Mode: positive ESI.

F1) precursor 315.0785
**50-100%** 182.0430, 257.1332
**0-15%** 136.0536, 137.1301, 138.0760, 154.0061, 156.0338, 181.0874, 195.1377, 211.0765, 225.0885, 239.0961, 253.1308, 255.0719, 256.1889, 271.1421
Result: Ion formula probably C10H16N2NaO8+. A better scan would help confirm this. Some main peaks are unassigned, so the spectrum may be mixed. tR 1.9 min.

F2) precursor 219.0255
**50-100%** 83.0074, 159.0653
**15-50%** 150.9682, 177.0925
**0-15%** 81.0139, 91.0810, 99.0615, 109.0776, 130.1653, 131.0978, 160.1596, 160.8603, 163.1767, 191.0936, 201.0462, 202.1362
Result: Likely inorganic or metal-containing ion. A better scan would help confirm this. Estimated probability 0.77. tR 1.9 min.

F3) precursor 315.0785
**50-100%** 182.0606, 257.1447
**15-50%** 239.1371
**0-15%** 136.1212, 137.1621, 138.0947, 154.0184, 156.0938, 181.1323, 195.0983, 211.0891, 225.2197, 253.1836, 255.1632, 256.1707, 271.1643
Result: Ion formula probably C10H16N2NaO8+. A better scan would help confirm this. Some main peaks are unassigned, so the spectrum may be mixed. tR 1.9 min.

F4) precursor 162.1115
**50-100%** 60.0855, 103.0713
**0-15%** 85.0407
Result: Ion formula probably C7H16NO3+. A better scan would help confirm this. Some main peaks are unassigned, so the spectrum may be mixed. tR 2.0 min.

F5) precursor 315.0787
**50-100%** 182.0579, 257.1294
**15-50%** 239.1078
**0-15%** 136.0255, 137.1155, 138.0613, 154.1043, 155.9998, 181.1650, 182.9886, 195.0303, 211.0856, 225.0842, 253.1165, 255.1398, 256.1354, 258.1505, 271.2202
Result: Composition C10H16N2NaO8+; not identified further. A better scan would help confirm this. Some main peaks are unassigned, so the spectrum may be mixed. tR 2.0 min.

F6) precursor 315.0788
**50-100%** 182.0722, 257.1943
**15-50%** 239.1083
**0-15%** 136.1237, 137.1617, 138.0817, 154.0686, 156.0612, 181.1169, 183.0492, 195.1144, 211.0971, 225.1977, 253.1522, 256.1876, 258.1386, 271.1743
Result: Composition C10H16N2NaO8+; not identified further. A better scan would help confirm this. Some main peaks are unassigned, so the spectrum may be mixed. tR 2.0 min.

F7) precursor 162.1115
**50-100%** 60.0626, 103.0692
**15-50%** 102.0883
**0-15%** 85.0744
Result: Ion formula probably C7H16NO3+. A better scan would help confirm this. Some main peaks are unassigned, so the spectrum may be mixed. tR 1.9 min.

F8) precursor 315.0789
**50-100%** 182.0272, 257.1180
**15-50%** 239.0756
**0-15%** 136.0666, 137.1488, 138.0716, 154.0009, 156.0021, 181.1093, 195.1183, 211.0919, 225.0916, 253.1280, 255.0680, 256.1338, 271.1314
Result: Composition C10H16N2NaO8+; not identified further. A better scan would help confirm this. Some main peaks are unassigned, so the spectrum may be mixed. tR 2.0 min.

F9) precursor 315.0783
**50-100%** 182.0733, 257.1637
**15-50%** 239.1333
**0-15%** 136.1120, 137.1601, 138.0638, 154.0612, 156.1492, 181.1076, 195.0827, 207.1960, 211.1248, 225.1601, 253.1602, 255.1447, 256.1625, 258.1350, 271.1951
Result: Ion formula probably C10H16N2NaO8+. A better scan would help confirm this. Some main peaks are unassigned, so the spectrum may be mixed. tR 2.0 min.

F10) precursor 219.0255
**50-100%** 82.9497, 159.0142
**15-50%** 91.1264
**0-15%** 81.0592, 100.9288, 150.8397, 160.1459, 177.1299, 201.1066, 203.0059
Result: Likely inorganic or metal-containing ion. A better scan would help confirm this. Estimated probability 0.75. tR 1.8 min.

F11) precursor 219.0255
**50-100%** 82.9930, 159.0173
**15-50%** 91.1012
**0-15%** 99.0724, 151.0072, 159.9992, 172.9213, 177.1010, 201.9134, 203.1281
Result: Likely inorganic or metal-containing ion. A better scan would help confirm this. Estimated probability 0.77. tR 1.8 min.

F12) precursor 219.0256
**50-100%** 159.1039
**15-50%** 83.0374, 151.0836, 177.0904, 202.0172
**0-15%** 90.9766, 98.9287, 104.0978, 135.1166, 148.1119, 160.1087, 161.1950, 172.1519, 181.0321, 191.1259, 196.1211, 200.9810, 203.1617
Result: Likely inorganic or metal-containing ion. A better scan would help confirm this. Estimated probability 0.78. tR 1.9 min.

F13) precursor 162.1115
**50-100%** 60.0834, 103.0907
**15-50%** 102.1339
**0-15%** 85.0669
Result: Ion formula probably C7H16NO3+. A better scan would help confirm this. Some main peaks are unassigned, so the spectrum may be mixed. tR 1.9 min.

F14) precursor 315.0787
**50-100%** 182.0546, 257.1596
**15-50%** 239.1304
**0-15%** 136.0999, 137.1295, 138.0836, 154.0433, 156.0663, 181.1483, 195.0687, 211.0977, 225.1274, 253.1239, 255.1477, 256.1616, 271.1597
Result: Ion formula probably C10H16N2NaO8+. A better scan would help confirm this. Some main peaks are unassigned, so the spectrum may be mixed. tR 1.9 min.

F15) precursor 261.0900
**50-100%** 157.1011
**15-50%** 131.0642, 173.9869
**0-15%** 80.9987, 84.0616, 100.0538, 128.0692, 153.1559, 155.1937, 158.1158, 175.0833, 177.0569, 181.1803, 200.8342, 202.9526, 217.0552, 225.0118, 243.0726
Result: Ion formula probably C8H18N2NaO4S+. A better scan would help confirm this. tR 1.9 min.

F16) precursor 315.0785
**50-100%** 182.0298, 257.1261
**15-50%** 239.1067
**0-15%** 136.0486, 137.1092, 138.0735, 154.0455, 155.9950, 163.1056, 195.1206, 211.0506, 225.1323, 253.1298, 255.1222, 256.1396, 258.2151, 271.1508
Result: Ion formula probably C10H16N2NaO8+. A better scan would help confirm this. Some main peaks are unassigned, so the spectrum may be mixed. tR 1.9 min.

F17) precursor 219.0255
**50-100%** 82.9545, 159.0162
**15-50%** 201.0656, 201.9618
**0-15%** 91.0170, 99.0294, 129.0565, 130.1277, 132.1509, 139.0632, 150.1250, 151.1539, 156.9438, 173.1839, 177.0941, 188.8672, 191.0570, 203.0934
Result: Likely inorganic or metal-containing ion. A better scan would help confirm this. Estimated probability 0.76. tR 1.9 min.

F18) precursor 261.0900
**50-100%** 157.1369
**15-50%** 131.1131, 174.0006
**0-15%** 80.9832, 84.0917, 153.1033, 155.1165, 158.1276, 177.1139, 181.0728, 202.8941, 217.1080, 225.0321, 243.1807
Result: Composition C8H18N2NaO4S+; not identified further. A better scan would help confirm this. Some main peaks are unassigned, so the spectrum may be mixed. tR 1.8 min.

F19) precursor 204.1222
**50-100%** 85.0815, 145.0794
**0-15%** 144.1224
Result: Ion formula probably C9H18NO4+. A better scan would help confirm this. Some main peaks are unassigned, so the spectrum may be mixed. tR 2.0 min.

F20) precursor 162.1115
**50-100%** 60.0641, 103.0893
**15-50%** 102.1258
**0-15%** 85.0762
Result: Ion formula probably C7H16NO3+. A better scan would help confirm this. Some main peaks are unassigned, so the spectrum may be mixed. tR 1.9 min.

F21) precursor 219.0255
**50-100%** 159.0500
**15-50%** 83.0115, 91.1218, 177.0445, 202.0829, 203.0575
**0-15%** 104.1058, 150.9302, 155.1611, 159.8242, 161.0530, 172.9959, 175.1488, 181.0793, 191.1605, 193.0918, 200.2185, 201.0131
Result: Likely inorganic or metal-containing ion. A better scan would help confirm this. Estimated probability 0.76. tR 1.9 min.

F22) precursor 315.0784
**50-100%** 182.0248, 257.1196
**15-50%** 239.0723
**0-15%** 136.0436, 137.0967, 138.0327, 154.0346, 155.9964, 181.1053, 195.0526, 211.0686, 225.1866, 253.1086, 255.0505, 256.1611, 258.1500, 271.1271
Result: Ion formula probably C10H16N2NaO8+. A better scan would help confirm this. Some main peaks are unassigned, so the spectrum may be mixed. tR 1.9 min.

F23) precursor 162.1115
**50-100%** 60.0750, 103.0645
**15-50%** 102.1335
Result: Ion formula probably C7H16NO3+. A better scan would help confirm this. Some main peaks are unassigned, so the spectrum may be mixed. tR 1.9 min.

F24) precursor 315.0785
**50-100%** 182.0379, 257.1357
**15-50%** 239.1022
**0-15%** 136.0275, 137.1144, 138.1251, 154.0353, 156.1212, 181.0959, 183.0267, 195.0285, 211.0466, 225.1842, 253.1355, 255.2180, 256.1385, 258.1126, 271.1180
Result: Ion formula probably C10H16N2NaO8+. A better scan would help confirm this. Some main peaks are unassigned, so the spectrum may be mixed. tR 2.0 min.

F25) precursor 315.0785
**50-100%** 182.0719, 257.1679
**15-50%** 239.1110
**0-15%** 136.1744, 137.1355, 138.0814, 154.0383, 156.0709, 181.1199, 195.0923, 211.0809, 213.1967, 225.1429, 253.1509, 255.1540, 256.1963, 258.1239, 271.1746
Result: Ion formula probably C10H16N2NaO8+. A better scan would help confirm this. Some main peaks are unassigned, so the spectrum may be mixed. tR 1.9 min.

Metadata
Acquired on: LTQ Orbitrap Velos (Thermo Scientific)
Run type: pooled QC
Title: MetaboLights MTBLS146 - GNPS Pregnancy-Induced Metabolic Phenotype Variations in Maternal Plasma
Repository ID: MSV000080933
